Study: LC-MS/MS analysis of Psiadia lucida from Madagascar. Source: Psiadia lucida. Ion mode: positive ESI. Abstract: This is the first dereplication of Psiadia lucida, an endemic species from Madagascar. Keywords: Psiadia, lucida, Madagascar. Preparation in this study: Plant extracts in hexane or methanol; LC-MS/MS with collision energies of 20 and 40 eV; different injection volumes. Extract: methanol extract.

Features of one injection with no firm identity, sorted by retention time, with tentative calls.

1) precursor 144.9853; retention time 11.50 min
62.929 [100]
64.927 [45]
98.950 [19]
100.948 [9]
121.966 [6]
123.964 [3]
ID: Reads as inorganic or metal-containing ion. (p = 0.80)

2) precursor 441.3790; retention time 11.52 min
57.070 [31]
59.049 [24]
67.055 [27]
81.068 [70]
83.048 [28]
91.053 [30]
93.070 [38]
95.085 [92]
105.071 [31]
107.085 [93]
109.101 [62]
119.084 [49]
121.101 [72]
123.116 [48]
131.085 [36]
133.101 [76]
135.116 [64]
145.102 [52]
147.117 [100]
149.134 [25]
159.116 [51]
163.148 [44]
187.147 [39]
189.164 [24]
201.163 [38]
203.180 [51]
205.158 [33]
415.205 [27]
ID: Ion formula probably C30H49O2+. A better scan would help confirm this. (p = 0.51).
Peak formulas, by exact mass: 57.070 = C4H9+ | 59.049 = C3H7O+ | 67.055 = C5H7+ | 91.053 = C7H7+ | 93.070 = C7H9+ | 95.085 = C7H11+ | 105.071 = C8H9+ | 107.085 = C8H11+ | 109.101 = C8H13+ | 121.101 = C9H13+ | 123.116 = C9H15+ | 131.085 = C10H11+ | 133.101 = C10H13+ | 135.116 = C10H15+ | 147.117 = C11H15+ | 159.116 = C12H15+ | 163.148 = C12H19+ | 187.147 = C14H19+ | 189.164 = C14H21+ | 203.180 = C15H23+

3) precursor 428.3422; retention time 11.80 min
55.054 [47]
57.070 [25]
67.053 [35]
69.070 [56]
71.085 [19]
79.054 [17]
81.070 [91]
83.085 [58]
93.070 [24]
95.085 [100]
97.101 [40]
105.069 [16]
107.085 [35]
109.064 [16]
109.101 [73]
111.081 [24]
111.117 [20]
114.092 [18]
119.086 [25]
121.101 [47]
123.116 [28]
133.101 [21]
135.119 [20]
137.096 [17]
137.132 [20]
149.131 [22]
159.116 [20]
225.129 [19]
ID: Ion formula probably C24H46NO5+.
Peak formulas, by exact mass: 55.054 = C4H7+ | 57.070 = C4H9+ | 67.053 = C5H7+ | 69.070 = C5H9+ | 71.085 = C5H11+ | 79.054 = C6H7+ | 81.070 = C6H9+ | 83.085 = C6H11+ | 93.070 = C7H9+ | 95.085 = C7H11+ | 97.101 = C7H13+ | 105.069 = C8H9+ | 107.085 = C8H11+ | 109.064 = C7H9O+ | 109.101 = C8H13+ | 111.081 = C7H11O+ | 111.117 = C8H15+ | 119.086 = C9H11+ | 121.101 = C9H13+ | 123.116 = C9H15+ | 133.101 = C10H13+ | 137.096 = C9H13O+ | 137.132 = C10H17+ | 159.116 = C12H15+

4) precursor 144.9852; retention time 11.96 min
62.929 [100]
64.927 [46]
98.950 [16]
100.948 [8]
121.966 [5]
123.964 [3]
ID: Reads as inorganic or metal-containing ion. (p = 0.80)

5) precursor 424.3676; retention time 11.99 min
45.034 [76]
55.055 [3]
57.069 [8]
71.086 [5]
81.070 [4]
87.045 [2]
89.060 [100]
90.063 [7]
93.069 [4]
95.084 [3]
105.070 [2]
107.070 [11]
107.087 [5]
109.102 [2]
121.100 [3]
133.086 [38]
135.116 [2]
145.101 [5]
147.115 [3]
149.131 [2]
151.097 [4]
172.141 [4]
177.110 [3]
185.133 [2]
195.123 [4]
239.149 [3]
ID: Tentatively Laureth-5, CCCCCCCCCCCCOCCOCCOCCOCCOCCO or a related isomer (C22H46O6, [M+NH4]+). Class: Organooxygen compounds. A better scan would help confirm this. (p = 0.70).
Peak formulas, by exact mass: 45.034 = C2H5O+ | 57.069 = C4H9+ | 71.086 = C5H11+ | 81.070 = C6H9+ | 93.069 = C7H9+ | 107.070 = C4H11O3+ | 145.101 = C11H13+
Possible structures for C22H46O6 [M+NH4]+ (probability): 0.36 Laureth-5, CCCCCCCCCCCCOCCOCCOCCOCCOCCO | 0.14 CCCCCCCCCCC(C)OCCOCCOCCOCCOCCO | 0.03 CCCCCCCCCC(CC)OCCOCCOCCOCCOCCO | 0.03 CCCCCCCC(CCCC)OCCOCCOCCOCCOCCO | 0.44 something else

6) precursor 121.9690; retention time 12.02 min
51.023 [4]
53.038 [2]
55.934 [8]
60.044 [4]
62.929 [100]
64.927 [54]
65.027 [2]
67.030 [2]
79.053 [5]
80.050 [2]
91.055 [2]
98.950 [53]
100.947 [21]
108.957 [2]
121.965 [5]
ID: Reads as inorganic or metal-containing ion. (p = 0.80)

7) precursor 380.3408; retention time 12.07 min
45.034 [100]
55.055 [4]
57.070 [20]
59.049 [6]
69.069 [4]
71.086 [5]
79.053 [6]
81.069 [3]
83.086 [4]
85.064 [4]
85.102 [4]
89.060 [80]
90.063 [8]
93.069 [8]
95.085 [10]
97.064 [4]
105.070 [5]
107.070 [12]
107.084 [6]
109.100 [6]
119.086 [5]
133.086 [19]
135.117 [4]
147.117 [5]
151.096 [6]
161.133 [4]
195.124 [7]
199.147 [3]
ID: Tentatively 3,6,9,12-Tetraoxatetracosan-1-ol, CCCCCCCCCCCCOCCOCCOCCOCCO or a related isomer (C20H42O5, [M+NH4]+). Class: Organooxygen compounds. A better scan would help confirm this. (p = 0.56).
Peak formulas, by exact mass: 45.034 = C2H5O+ | 55.055 = C4H7+ | 57.070 = C4H9+ | 59.049 = C3H7O+ | 69.069 = C5H9+ | 71.086 = C5H11+ | 79.053 = C6H7+ | 83.086 = C6H11+ | 85.102 = C6H13+ | 93.069 = C7H9+ | 95.085 = C7H11+ | 105.070 = C8H9+ | 107.070 = C4H11O3+ | 119.086 = C9H11+ | 135.117 = C10H15+ | 147.117 = C11H15+ | 151.096 = C6H15O4+ | 161.133 = C12H17+ | 195.124 = C8H19O5+
Possible structures for C20H42O5 [M+NH4]+ (probability): 0.56 3,6,9,12-Tetraoxatetracosan-1-ol, CCCCCCCCCCCCOCCOCCOCCOCCO | 0.07 2-[2-[2-(2-dodecan-2-yloxyethoxy)ethoxy]ethoxy]ethanol, CCCCCCCCCCC(C)OCCOCCOCCOCCO | 0.04 2-[2-[2-(2-dodecan-3-yloxyethoxy)ethoxy]ethoxy]ethanol, CCCCCCCCCC(CC)OCCOCCOCCOCCO | 0.33 something else

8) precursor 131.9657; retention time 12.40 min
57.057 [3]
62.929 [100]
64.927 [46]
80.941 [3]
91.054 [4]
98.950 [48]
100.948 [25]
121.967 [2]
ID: Reads as inorganic or metal-containing ion. (p = 0.80)

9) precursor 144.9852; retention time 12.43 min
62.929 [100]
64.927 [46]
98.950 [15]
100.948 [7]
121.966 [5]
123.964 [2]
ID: Reads as inorganic or metal-containing ion. (p = 0.80)

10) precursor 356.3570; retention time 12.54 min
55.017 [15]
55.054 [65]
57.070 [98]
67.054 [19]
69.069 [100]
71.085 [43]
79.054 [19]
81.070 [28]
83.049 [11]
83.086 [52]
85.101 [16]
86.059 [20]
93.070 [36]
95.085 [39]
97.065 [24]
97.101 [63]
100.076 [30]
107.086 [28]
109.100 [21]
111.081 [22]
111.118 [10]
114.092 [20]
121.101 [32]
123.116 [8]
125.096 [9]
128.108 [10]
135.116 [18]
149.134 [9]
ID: Likely formula C22H45NO2 ([M+H]+, ion C22H46NO2+). Class: Fatty Acyls. (p = 0.86).
Peak formulas, by exact mass: 55.017 = C3H3O+ | 55.054 = C4H7+ | 57.070 = C4H9+ | 67.054 = C5H7+ | 69.069 = C5H9+ | 71.085 = C5H11+ | 79.054 = C6H7+ | 81.070 = C6H9+ | 83.049 = C5H7O+ | 83.086 = C6H11+ | 85.101 = C6H13+ | 86.059 = C4H8NO+ | 93.070 = C7H9+ | 95.085 = C7H11+ | 97.065 = C6H9O+ | 97.101 = C7H13+ | 100.076 = C5H10NO+ | 107.086 = C8H11+ | 109.100 = C8H13+ | 111.081 = C7H11O+ | 114.092 = C6H12NO+ | 121.101 = C9H13+ | 123.116 = C9H15+ | 125.096 = C8H13O+ | 128.108 = C7H14NO+ | 135.116 = C10H15+

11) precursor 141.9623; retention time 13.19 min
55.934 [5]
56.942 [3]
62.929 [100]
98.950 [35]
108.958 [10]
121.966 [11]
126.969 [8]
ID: Reads as inorganic or metal-containing ion. (p = 0.80)

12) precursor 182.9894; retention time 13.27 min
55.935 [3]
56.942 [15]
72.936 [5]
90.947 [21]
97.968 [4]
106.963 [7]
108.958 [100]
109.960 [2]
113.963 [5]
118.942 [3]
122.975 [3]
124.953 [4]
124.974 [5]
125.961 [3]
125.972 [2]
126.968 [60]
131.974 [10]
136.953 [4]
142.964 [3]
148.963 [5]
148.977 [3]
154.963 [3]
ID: Reads as inorganic or metal-containing ion. (p = 0.80)

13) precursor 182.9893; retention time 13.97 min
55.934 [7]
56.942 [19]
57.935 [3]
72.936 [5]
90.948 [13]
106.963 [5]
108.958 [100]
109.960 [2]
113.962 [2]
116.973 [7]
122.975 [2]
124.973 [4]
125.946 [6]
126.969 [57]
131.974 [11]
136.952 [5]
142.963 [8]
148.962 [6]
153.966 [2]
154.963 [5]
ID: Reads as inorganic or metal-containing ion. (p = 0.80)

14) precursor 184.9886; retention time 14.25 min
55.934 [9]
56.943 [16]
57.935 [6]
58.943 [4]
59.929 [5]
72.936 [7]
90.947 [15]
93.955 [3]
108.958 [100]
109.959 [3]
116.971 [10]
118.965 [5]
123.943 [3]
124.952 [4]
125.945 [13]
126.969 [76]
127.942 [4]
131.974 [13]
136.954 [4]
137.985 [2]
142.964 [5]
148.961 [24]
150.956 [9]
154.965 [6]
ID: Reads as inorganic or metal-containing ion. (p = 0.80)

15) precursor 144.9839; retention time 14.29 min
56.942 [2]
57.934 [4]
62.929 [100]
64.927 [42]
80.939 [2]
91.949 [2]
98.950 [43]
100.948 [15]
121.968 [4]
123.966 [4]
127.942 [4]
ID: Reads as inorganic or metal-containing ion. (p = 0.80)
